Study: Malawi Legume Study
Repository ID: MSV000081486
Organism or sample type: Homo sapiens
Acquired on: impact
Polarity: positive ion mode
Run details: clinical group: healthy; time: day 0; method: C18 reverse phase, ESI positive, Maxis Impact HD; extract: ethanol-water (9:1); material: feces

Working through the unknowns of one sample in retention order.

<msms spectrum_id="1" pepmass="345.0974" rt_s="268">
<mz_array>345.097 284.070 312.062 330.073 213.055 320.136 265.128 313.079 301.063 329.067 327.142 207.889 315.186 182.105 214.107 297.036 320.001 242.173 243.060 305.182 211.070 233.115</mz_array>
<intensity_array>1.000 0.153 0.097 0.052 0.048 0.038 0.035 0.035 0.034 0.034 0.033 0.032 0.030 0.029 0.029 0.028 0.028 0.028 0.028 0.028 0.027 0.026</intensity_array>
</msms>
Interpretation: C18H17O7+; most likely C18H16O7 as [M+H]+. No structure assigned.

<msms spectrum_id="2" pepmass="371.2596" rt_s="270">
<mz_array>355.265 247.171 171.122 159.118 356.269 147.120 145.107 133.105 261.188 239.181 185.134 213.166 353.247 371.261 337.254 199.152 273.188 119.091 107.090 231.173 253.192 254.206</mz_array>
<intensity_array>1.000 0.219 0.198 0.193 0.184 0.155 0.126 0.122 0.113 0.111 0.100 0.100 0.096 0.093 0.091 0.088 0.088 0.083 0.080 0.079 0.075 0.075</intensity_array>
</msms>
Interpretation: Ion formula C24H35O3+; adduct and structure open. A better scan would help confirm this.

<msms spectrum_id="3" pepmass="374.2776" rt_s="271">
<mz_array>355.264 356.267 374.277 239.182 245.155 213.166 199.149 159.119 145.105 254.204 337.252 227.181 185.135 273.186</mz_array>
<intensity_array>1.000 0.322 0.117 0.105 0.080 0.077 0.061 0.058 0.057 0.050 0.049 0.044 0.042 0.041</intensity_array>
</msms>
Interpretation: Tentative formulas, best first: C22H36N3O2+ (66% of fragment height). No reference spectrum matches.

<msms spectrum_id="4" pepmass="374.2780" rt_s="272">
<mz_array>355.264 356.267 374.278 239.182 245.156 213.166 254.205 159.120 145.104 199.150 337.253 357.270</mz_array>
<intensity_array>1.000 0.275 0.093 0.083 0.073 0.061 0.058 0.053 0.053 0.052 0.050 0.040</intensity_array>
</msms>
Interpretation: Tentative formulas, best first: C22H36N3O2+ (50% of fragment height). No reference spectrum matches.

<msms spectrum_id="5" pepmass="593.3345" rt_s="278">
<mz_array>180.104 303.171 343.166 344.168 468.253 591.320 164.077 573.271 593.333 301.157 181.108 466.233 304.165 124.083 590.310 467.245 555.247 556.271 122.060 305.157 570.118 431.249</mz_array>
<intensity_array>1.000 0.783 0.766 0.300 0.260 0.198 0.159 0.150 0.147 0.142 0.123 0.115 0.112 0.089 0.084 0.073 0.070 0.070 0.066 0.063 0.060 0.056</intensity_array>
<annotation>"" "C17H23N2O3+" "C19H23N2O4+" "" "" "" "" "" "C33H45N4O6+ (precursor)" "" "" "C26H32N3O5+" "C16H22N3O3+" "" "" "C28H35O6+" "" "" "C7H8NO+" "" "" "C31H31N2+"</annotation>
</msms>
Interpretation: Ion formula C33H45N4O6+; adduct and structure open. Likely class: Tetrapyrroles and derivatives.

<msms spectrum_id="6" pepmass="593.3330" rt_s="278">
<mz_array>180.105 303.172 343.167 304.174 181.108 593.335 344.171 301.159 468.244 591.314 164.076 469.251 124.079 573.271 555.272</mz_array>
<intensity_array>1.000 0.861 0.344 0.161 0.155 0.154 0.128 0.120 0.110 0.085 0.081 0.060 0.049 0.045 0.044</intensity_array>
<annotation>"" "C17H23N2O3+" "" "" "" "C33H45N4O6+ (precursor)" "" "C22H21O+" "" "" "" "C30H33N2O3+" "" "" ""</annotation>
</msms>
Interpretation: C33H45N4O6+; most likely C33H44N4O6 as [M+H]+. No structure assigned. Likely class: Tetrapyrroles and derivatives.
Structure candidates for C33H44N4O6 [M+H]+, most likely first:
- Urobilinogen, CCC1=C(C)C(Cc2[nH]c(Cc3[nH]c(CC4NC(=O)C(C)=C4CC)c(C)c3CCC(=O)O)c(CCC(=O)O)c2C)NC1=O 47%
- CCC1=C(C)C(Cc2[nH]c(Cc3[nH]c(CC4NC(=O)C(CC)=C4C)c(C)c3CCC(=O)O)c(CCC(=O)O)c2C)NC1=O 14%
- not listed 39%

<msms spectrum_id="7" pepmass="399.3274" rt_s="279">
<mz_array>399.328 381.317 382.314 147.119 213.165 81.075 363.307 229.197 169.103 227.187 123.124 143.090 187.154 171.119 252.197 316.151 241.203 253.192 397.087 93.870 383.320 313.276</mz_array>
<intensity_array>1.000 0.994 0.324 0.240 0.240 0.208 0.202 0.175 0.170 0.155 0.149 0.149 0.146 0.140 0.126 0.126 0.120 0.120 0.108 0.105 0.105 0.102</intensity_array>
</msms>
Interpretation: Tentative composition C27H43O2+.

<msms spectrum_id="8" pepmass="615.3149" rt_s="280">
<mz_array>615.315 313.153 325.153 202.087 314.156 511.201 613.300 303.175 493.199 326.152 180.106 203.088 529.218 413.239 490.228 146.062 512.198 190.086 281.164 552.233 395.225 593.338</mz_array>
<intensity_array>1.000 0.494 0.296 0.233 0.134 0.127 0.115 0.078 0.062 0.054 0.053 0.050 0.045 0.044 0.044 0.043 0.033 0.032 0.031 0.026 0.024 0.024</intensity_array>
<annotation>"C33H44N4NaO6+ (precursor)" "" "" "C12H12NO2+" "" "" "" "C22H23O+" "" "" "" "" "" "" "C26H33N3NaO5+" "" "" "C11H12NO2+" "" "" "" ""</annotation>
</msms>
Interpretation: [M+Na]+ of C33H44N4O6; best candidate, uncertain: Urobilinogen, CCC1=C(C)C(Cc2[nH]c(Cc3[nH]c(CC4NC(=O)C(C)=C4CC)c(C)c3CCC(=O)O)c(CCC(=O)O)c2C)NC1=O. Likely class: Tetrapyrroles and derivatives.
Structure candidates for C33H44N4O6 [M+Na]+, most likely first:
- Urobilinogen, CCC1=C(C)C(Cc2[nH]c(Cc3[nH]c(CC4NC(=O)C(C)=C4CC)c(C)c3CCC(=O)O)c(CCC(=O)O)c2C)NC1=O 65%
- CCC1=C(C)C(Cc2[nH]c(Cc3[nH]c(CC4NC(=O)C(CC)=C4C)c(C)c3CCC(=O)O)c(CCC(=O)O)c2C)NC1=O 9%
- not listed 26%

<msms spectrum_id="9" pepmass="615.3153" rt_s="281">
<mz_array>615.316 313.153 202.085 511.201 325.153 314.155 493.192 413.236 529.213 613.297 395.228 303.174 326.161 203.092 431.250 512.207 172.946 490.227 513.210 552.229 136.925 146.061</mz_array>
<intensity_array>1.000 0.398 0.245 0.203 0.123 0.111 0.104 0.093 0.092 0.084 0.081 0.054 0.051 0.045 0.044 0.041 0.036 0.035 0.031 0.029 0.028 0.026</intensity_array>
<annotation>"C33H44N4NaO6+ (precursor)" "" "" "" "" "" "" "" "" "" "" "" "" "" "" "" "" "" "C27H30N4NaO5+" "" "" "C9H8NO+"</annotation>
</msms>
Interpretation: [M+Na]+ of C33H44N4O6; best candidate, uncertain: Urobilinogen, CCC1=C(C)C(Cc2[nH]c(Cc3[nH]c(CC4NC(=O)C(C)=C4CC)c(C)c3CCC(=O)O)c(CCC(=O)O)c2C)NC1=O. Likely class: Tetrapyrroles and derivatives.
Structure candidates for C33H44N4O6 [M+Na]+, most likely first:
- Urobilinogen, CCC1=C(C)C(Cc2[nH]c(Cc3[nH]c(CC4NC(=O)C(C)=C4CC)c(C)c3CCC(=O)O)c(CCC(=O)O)c2C)NC1=O 63%
- CCC1=C(C)C(Cc2[nH]c(Cc3[nH]c(CC4NC(=O)C(CC)=C4C)c(C)c3CCC(=O)O)c(CCC(=O)O)c2C)NC1=O 7%
- not listed 30%

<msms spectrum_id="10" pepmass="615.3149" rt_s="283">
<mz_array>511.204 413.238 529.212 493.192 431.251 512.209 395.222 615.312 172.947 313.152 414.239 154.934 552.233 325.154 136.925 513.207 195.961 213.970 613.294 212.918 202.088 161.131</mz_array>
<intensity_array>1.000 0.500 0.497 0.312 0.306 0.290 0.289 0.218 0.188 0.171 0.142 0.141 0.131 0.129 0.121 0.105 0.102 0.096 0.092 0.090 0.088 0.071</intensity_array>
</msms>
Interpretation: Tentative composition C33H44N4NaO6+. A better scan would help confirm this.

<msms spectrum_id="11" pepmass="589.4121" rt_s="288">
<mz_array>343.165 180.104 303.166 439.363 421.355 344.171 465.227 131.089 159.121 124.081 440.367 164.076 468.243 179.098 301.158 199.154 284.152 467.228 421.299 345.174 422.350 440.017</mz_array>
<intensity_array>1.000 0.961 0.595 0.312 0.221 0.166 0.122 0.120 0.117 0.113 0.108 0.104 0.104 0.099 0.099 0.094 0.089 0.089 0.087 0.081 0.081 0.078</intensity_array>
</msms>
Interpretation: Ion formula C35H57O7+; adduct and structure open. A better scan would help confirm this. Much of the strong signal is not assigned to this ion.

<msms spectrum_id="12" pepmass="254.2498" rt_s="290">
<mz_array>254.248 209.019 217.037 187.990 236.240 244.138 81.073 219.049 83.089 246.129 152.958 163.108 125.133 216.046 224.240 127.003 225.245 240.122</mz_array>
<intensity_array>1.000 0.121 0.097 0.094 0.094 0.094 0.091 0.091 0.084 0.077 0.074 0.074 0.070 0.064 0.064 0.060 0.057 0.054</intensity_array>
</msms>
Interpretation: Tentative composition C16H32NO+. A better scan would help confirm this.

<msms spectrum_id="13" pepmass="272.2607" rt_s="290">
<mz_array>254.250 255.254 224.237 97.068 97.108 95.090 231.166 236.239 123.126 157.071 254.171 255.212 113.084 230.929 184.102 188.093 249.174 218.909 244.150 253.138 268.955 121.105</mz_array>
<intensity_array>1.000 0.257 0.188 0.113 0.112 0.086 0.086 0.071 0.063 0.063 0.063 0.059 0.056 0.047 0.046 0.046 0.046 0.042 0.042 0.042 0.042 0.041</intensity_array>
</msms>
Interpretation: Ion formula C16H34NO2+; adduct and structure open. A better scan would help confirm this.

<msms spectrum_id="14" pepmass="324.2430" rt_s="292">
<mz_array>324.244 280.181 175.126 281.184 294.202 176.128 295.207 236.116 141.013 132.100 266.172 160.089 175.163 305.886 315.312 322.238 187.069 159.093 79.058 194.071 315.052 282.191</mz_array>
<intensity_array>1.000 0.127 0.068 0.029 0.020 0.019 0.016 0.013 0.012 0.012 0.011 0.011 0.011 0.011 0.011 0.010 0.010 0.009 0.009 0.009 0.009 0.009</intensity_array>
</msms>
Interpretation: [M+H]+ of C21H29N3, probably 4-[4-(diethylamino)benzenecarboximidoyl]-N,N-diethylaniline, CCN(CC)c1ccc(C(=N)c2ccc(N(CC)CC)cc2)cc1.

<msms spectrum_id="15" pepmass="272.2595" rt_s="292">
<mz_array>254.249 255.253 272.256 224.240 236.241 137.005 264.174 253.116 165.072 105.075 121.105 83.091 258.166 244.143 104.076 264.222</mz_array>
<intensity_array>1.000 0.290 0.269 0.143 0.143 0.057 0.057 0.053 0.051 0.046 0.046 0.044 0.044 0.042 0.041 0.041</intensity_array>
<annotation>"C16H32NO+ (H2O lost)" "" "C16H34NO2+ (precursor)" "" "" "" "" "" "" "" "" "" "" "" "" ""</annotation>
</msms>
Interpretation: C16H34NO2+; most likely C16H33NO2 as [M+H]+. No structure assigned. A better scan would help confirm this.
